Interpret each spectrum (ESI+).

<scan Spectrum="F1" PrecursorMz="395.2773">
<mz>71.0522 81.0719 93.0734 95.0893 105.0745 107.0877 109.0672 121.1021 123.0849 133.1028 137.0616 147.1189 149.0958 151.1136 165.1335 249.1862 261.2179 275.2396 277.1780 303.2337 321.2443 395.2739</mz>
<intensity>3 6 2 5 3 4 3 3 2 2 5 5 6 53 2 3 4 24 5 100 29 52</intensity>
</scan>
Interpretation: Formula candidates: C23H39O5+ 0.79. If C23H39O5+: fragments: 321.2443 C20H33O3+, 303.2337 C20H31O2+, 275.2396 C19H31O+, 151.1136 C10H15O+, 149.0958 C10H13O+, 147.1189 C11H15+, 137.0616 C8H9O2+, 81.0719 C6H9+. Retention 0.6 min.

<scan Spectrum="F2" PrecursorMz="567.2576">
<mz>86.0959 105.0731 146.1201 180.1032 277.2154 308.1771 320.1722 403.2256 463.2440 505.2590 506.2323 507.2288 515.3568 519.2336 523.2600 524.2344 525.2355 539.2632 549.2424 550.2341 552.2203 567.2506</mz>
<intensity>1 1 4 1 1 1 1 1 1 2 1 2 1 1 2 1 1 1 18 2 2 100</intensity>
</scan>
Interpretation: Precursor loses NH3 to 550.2341. Low-mass fragments fit 146.1201 C7H16NO2+. Retention 0.6 min.

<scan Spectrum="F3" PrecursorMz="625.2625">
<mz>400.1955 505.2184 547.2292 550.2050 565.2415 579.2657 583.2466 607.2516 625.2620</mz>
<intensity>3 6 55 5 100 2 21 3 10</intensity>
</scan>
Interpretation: Formula candidates: C22H45N2O18+ 0.08. Retention 0.7 min.

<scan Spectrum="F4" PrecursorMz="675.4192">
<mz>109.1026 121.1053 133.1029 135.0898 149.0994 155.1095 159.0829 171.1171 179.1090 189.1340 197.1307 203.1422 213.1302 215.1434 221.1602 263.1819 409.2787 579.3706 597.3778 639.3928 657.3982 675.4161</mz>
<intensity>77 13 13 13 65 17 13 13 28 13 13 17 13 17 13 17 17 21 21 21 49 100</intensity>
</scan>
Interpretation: Precursor loses C6H6 to 597.3778. Low-mass fragments fit 133.1029 C10H13+, 109.1026 C8H13+. Retention 0.7 min.

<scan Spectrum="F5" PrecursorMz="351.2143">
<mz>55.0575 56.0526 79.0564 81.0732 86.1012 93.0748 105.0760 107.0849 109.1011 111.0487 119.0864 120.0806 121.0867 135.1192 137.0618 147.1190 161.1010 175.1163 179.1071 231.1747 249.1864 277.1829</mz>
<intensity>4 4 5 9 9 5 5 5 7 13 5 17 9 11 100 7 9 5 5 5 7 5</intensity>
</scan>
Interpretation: Formula candidates: C20H31O5+ 0.60. If C20H31O5+: fragment formulas: 277.1829 C17H25O3+, 249.1864 C16H25O2+, 231.1747 C16H23O+, 179.1071 C11H15O2+, 147.1190 C11H15+, 137.0618 C8H9O2+, 135.1192 C10H15+, 121.0867 C5H13O3+, 119.0864 C9H11+, 109.1011 C8H13+, 107.0849 C8H11+, 79.0564 C6H7+. Retention 0.7 min.

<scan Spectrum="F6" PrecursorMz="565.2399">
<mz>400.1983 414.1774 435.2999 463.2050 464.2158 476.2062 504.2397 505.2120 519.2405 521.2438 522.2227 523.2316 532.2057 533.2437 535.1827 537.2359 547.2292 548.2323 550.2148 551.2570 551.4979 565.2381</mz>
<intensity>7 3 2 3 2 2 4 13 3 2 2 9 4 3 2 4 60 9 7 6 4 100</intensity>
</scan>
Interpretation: Precursor loses C2H2O to 523.2316. Formula candidates: C27H37N2O11+ 0.11. Retention 0.7 min.

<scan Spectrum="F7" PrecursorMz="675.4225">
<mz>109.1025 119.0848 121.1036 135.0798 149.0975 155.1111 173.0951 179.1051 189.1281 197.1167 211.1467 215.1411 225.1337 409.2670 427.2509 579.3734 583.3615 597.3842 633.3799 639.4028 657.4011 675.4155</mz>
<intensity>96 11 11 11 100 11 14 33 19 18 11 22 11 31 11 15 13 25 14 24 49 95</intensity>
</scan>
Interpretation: Precursor loses C3H6 to 633.3799, C6H6 to 597.3842. Low-mass fragments fit 121.1036 C9H13+, 109.1025 C8H13+. Retention 0.6 min.

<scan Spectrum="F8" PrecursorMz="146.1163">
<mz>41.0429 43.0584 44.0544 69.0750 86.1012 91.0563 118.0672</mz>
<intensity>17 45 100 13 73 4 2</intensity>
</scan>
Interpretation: The ion is C7H16NO2+. May be an in-source fragment. Some main peaks are unassigned, so the spectrum may be mixed. Retention 0.6 min.

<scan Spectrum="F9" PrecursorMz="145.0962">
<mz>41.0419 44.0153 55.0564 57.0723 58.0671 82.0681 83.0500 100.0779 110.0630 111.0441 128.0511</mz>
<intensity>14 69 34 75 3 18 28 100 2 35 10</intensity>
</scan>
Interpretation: Tentatively Adipamide, NC(=O)CCCCC(N)=O or a related isomer (C6H12N2O2, [M+H]+). Some main peaks are unassigned, so the spectrum may be mixed. Retention 0.7 min.

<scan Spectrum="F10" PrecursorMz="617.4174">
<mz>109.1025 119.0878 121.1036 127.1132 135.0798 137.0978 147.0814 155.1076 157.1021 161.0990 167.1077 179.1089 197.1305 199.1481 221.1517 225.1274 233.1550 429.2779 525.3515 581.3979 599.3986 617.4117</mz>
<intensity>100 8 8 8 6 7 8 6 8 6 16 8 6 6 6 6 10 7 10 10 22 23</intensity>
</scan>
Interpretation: Likely formula C40H56O5 ([M+H]+, ion C40H57O5+). Likely class: Prenol lipids. (p = 0.89). Retention 0.6 min.
Peak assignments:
  109.1025 C8H13+
  119.0878 C9H11+
  121.1036 C9H13+
  127.1132 C8H15O+
  137.0978 C9H13O+
  147.0814 C10H11O+
  155.1076 C9H15O2+
  157.1021 C12H13+
  167.1077 C10H15O2+
  179.1089 C11H15O2+
  199.1481 C15H19+
  225.1274 C16H17O+
  233.1550 C15H21O2+
  581.3979 C40H53O3+ (2 H2O lost)
Chance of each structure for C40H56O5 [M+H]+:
  Fucoxanthinol, CC(C=C=C1C(C)(C)CC(O)CC1(C)O)=CC=CC(C)=CC=CC=C(C)C=CC=C(C)C(=O)CC12OC1(C)CC(O)CC2(C)C (44%)
  Allenicmytiloxanthin, CC(C=C=C1C(C)(C)CC(O)CC1(C)O)=CC=CC(C)=CC=CC=C(C)C=CC=C(C)C(O)=CC(=O)C1(C)CC(O)CC1(C)C (5%)
  CC(C=CC=C(C)C=CC12OC1(C)CC(O)CC2(C)C)=CC=CC=C(C)C=CC=C(C=C=C1C(C)(C)CC(O)CC1(C)O)CO (5%)
  other (46%)

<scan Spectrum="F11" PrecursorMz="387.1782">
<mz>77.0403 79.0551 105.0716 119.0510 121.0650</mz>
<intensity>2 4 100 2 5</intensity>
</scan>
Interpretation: Ion formula probably C22H27O6+. (p = 0.64). Retention 0.6 min.
Peak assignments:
  105.0716 C8H9+
  121.0650 C8H9O+
Chance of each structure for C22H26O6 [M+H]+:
  Cc1ccc(C2OC3COC(c4ccc(C)cc4)OC3C(C(O)CO)O2)cc1 (49%)
  other (51%)

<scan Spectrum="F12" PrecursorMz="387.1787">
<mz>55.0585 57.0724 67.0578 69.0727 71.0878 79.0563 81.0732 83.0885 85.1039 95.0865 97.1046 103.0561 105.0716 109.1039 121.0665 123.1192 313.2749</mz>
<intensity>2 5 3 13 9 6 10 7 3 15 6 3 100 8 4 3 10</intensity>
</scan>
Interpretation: Ion formula probably C22H27O6+. (p = 0.59). Retention 0.6 min.
Peak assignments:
  79.0563 C6H7+
  95.0865 C7H11+
  105.0716 C8H9+
Chance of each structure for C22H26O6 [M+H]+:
  Cc1ccc(C2OC3COC(c4ccc(C)cc4)OC3C(C(O)CO)O2)cc1 (38%)
  other (62%)

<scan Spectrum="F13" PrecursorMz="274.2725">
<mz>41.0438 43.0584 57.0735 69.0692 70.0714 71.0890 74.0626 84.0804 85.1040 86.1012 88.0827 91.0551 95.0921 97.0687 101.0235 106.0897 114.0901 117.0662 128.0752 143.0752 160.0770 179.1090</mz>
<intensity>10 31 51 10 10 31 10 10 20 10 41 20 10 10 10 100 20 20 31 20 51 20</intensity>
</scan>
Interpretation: Low-mass fragments fit 69.0692 C5H9+. Retention 0.7 min.

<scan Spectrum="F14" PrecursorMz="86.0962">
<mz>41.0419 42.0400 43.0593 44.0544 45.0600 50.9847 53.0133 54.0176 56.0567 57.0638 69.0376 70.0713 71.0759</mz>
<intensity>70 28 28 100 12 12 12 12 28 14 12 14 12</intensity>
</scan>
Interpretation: Ion formula probably C5H12N+. May be an in-source fragment. Some main peaks are unassigned, so the spectrum may be mixed. Retention 0.7 min.

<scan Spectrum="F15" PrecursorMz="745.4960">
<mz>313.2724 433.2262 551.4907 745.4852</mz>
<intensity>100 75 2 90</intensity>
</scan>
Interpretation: Ion formula probably C38H75NaO10P+. Retention 0.6 min.

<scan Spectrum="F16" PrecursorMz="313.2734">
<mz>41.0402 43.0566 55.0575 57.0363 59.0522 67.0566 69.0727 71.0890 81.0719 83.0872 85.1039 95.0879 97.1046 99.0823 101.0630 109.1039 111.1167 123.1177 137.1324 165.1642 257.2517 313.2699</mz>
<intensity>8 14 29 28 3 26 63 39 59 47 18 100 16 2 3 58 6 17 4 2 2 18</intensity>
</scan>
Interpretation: Ion formula probably C19H37O3+. The call may need more than this one scan. Some main peaks are unassigned, so the spectrum may be mixed. Retention 0.6 min.

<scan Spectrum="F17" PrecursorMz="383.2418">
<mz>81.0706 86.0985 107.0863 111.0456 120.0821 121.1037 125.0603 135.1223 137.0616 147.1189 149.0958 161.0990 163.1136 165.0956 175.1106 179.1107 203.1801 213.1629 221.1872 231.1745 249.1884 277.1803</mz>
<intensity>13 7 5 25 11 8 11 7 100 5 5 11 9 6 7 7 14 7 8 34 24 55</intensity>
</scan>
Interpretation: Precursor loses C6H12O6 to 203.1801. Low-mass fragments fit 147.1189 C11H15+, 121.1037 C9H13+, 120.0821 C8H10N+, 86.0985 C5H12N+, 81.0706 C6H9+. Retention 0.6 min.

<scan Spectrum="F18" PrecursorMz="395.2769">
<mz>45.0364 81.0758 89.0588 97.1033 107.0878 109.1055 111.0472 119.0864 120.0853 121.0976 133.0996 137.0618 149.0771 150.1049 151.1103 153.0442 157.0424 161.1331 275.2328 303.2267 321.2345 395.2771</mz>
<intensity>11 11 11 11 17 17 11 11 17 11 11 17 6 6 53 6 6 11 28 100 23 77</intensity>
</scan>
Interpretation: Low-mass fragments fit 107.0878 C8H11+, 97.1033 C7H13+. Retention 0.7 min.

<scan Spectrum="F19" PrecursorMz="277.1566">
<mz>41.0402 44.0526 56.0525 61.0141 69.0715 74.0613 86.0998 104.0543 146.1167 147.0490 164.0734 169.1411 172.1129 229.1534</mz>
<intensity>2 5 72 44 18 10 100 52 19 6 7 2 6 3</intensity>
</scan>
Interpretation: The ion is C12H25N2O3S+. This scan alone may not settle the call. Some main peaks are unassigned, so the spectrum may be mixed. Retention 0.6 min.

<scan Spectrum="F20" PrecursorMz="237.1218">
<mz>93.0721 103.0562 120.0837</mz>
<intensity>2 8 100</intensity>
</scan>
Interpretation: Ion formula probably C12H17N2O3+. Another ion of the same compound would help confirm this. Some main peaks are unassigned, so the spectrum may be mixed. Retention 0.7 min.

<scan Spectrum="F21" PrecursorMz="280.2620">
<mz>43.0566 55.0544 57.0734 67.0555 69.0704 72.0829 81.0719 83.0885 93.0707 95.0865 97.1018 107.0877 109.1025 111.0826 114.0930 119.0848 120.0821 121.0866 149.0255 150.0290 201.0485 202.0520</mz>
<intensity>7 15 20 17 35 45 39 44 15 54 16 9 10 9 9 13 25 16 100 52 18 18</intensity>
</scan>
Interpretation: Ion formula probably C18H34NO+. Retention 0.6 min.

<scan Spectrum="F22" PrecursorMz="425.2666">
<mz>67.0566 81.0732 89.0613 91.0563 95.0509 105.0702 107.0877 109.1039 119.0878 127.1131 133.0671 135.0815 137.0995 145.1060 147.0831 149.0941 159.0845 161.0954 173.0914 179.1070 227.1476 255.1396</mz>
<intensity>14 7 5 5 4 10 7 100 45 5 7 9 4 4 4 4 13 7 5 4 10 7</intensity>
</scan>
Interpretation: Low-mass fragments fit 107.0877 C8H11+, 89.0613 C4H9O2+. Retention 0.6 min.

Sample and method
Organism or sample type: Haliotis discus hannai
MS platform: ABI Sciex 5600 TripleTOF
Acclimation: 30 °C for 62 days
Material: hepatopancreas
Method: positive ion mode, HILIC
Treatment: 31 °C acute heat for 3 hours
Sample metadata: heat exposure: group H exposure to 31°C for 3hours; chromatography: HILIC; Acquity UPLC BEH Amide (100 x 2.1mm, 1.7µm)
Project: Metabolomics Adaptation of Juvenile Pacific Abalone Haliotis discus hannai to Heat Stress
Repository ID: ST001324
